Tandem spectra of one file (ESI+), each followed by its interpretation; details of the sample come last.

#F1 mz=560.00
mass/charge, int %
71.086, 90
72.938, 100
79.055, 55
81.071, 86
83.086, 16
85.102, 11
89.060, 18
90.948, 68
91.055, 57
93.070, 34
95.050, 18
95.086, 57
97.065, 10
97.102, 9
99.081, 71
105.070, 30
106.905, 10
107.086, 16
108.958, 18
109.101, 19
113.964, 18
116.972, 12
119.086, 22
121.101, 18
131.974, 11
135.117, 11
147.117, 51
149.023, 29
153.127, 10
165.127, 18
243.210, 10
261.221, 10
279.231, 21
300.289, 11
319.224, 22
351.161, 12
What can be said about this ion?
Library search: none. No confident formula. Low-mass fragments fit 147.117 C11H15+, 135.117 C10H15+, 119.086 C9H11+, 109.101 C8H13+, 107.086 C8H11+, 105.070 C8H9+, 99.081 C6H11O+, 97.102 C7H13+, 97.065 C6H9O+, 95.086 C7H11+, 95.050 C6H7O+, 93.070 C7H9+, 91.055 C7H7+, 89.060 C4H9O2+, 85.102 C6H13+, 83.086 C6H11+, 81.071 C6H9+, 79.055 C6H7+, 71.086 C5H11+. RT 34.8 min.

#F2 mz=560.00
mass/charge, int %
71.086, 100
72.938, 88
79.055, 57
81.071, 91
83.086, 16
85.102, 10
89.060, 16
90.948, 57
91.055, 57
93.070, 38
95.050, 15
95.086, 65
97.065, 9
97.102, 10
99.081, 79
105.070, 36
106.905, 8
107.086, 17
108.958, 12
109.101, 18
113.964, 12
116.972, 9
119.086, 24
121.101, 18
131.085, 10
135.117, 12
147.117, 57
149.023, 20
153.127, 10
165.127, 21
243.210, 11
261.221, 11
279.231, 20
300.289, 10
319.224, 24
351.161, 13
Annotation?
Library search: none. No confident formula. Low-mass fragments fit 147.117 C11H15+, 135.117 C10H15+, 131.085 C10H11+, 119.086 C9H11+, 109.101 C8H13+, 107.086 C8H11+, 105.070 C8H9+, 99.081 C6H11O+, 97.102 C7H13+, 97.065 C6H9O+, 95.086 C7H11+, 95.050 C6H7O+, 93.070 C7H9+, 91.055 C7H7+, 89.060 C4H9O2+, 85.102 C6H13+, 83.086 C6H11+, 81.071 C6H9+, 79.055 C6H7+, 71.086 C5H11+. RT 34.8 min.

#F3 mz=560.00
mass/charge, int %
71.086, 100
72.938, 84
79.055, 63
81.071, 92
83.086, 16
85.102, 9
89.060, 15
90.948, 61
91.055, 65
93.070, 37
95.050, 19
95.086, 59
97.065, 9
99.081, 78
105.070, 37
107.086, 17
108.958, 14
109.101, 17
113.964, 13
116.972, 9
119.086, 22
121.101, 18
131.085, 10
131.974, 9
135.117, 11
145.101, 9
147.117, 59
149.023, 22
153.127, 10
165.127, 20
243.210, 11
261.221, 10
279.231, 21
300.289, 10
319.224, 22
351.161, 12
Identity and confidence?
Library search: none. No confident formula. Low-mass fragments fit 147.117 C11H15+, 145.101 C11H13+, 135.117 C10H15+, 131.085 C10H11+, 119.086 C9H11+, 109.101 C8H13+, 107.086 C8H11+, 105.070 C8H9+, 99.081 C6H11O+, 97.065 C6H9O+, 95.086 C7H11+, 95.050 C6H7O+, 93.070 C7H9+, 91.055 C7H7+, 89.060 C4H9O2+, 85.102 C6H13+, 83.086 C6H11+, 81.071 C6H9+, 79.055 C6H7+, 71.086 C5H11+. RT 34.8 min.

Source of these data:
Acquired on: Q Exactive
Sample: material: sewage sludge
Dataset: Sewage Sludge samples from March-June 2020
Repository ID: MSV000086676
